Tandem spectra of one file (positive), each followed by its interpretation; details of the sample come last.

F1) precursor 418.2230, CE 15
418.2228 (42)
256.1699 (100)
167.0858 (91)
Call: Best ion formula, uncertain: C23H32NO6+. (p = 0.89).

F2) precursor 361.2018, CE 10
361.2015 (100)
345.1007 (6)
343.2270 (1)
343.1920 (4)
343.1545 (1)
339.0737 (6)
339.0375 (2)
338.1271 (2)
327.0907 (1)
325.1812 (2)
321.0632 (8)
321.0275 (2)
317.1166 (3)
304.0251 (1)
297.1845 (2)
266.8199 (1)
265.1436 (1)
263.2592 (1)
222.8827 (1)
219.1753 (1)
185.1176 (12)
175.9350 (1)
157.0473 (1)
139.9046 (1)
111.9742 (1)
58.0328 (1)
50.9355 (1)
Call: Likely formula C21H28O5 ([M+H]+, ion C21H29O5+).

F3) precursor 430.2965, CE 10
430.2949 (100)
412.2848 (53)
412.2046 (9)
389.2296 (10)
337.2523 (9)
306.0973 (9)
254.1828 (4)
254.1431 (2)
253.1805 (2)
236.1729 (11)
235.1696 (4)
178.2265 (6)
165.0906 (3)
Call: Best ion formula, uncertain: C26H40NO4+. (p = 0.81).

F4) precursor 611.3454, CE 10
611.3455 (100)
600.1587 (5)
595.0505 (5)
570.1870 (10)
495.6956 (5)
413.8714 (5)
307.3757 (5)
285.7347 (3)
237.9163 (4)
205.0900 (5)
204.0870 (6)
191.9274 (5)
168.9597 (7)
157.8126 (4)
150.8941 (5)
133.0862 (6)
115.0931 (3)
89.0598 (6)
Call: Best ion formula, uncertain: C33H47N4O7+. A better scan would help confirm this.

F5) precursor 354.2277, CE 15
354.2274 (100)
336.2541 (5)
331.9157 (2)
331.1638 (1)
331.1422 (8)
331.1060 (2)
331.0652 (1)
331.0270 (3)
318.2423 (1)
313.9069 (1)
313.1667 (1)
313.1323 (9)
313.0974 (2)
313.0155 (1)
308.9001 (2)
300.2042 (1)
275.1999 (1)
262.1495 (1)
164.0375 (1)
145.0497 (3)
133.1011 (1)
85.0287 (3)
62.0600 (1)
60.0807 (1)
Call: Best ion formula, uncertain: C19H32NO5+.

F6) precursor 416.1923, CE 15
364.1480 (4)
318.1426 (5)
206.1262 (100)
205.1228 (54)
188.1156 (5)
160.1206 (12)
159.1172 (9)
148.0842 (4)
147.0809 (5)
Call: Ion formula C19H30NO9+; adduct and structure open. A better scan would help confirm this. Some main peaks are unassigned, so the spectrum may be mixed.

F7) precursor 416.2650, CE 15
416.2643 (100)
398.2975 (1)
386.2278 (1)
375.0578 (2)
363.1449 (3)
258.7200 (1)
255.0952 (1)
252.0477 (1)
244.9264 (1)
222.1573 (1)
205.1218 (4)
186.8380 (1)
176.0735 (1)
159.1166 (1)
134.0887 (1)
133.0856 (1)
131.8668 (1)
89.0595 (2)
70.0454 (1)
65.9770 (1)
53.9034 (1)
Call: Ion formula C21H38NO7+; adduct and structure open. A better scan would help confirm this.

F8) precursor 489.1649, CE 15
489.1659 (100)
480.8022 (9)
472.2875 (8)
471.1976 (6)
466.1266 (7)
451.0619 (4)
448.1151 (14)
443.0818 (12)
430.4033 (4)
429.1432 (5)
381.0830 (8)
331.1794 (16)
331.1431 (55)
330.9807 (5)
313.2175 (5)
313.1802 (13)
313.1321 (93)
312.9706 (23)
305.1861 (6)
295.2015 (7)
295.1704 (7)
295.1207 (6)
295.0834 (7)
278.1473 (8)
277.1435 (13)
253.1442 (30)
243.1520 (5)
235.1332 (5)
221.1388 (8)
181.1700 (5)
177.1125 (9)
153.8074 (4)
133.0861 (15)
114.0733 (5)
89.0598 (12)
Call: Neutral losses: C6H8O6 to 313.1321. By mass alone: 133.0861 C6H13O3+, 89.0598 C4H9O2+.

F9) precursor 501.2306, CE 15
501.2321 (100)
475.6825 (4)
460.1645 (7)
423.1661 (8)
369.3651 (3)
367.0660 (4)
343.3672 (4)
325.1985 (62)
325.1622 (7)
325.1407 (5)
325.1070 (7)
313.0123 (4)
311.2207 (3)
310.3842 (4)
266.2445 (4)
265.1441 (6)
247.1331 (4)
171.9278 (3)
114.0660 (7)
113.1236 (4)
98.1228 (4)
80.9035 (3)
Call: Likely formula C22H38O11 ([M+Na]+, ion C22H38NaO11+). A better scan would help confirm this. (p = 0.82).

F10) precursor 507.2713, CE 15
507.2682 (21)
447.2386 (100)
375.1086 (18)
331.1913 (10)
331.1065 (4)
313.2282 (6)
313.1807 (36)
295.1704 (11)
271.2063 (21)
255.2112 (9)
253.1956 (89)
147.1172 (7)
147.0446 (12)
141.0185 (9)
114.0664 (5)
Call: Tentative formulas, best first: C26H39N2O8+ (score 0.11, explains 80%). By mass alone: 147.1172 C11H15+, 141.0185 C6H5O4+, 114.0664 C4H8N3O+.

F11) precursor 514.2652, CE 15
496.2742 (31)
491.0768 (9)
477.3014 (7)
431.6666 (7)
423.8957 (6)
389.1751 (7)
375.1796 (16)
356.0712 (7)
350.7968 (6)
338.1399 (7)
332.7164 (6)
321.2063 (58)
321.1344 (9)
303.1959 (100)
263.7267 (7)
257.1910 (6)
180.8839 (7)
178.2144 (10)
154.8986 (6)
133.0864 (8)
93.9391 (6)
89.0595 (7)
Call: Best ion formula, uncertain: C25H40NO10+. (p = 0.65).

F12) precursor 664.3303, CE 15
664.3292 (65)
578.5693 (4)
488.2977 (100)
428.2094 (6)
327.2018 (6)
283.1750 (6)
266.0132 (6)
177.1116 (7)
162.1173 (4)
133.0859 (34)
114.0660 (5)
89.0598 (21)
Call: Neutral losses: C6H8O6 to 488.2977. By mass alone: 133.0859 C6H13O3+, 89.0598 C4H9O2+.

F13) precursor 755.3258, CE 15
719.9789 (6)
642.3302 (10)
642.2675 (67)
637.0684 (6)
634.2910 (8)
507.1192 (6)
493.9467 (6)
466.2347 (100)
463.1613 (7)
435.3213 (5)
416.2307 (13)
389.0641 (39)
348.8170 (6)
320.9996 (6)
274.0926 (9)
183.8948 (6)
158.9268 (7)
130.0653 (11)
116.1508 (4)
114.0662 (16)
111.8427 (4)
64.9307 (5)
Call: By mass alone: 130.0653 C9H8N+, 114.0662 C4H8N3O+.

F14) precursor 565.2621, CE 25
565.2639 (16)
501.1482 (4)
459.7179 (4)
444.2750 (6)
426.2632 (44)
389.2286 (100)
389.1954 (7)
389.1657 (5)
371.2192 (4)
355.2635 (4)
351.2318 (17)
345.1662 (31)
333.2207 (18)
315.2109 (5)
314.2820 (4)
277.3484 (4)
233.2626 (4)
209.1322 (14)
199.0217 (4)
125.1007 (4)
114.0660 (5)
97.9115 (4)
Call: Likely formula C27H42O11 ([M+Na]+, ion C27H42NaO11+).

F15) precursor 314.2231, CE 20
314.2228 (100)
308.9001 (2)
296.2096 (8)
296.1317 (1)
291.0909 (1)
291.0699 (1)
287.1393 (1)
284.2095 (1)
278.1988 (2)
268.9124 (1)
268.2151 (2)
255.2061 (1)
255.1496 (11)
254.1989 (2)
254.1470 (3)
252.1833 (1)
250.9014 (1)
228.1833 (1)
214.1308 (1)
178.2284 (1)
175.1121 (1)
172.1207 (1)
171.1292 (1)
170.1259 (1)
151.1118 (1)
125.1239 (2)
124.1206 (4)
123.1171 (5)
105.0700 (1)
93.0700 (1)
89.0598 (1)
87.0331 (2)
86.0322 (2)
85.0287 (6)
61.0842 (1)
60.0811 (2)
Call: Neutral losses: C3H9N to 255.1496. By mass alone: 123.1171 C9H15+, 85.0287 C4H5O2+, 60.0811 C3H10N+.

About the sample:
Organism listed for the study: Homo sapiens
Dataset: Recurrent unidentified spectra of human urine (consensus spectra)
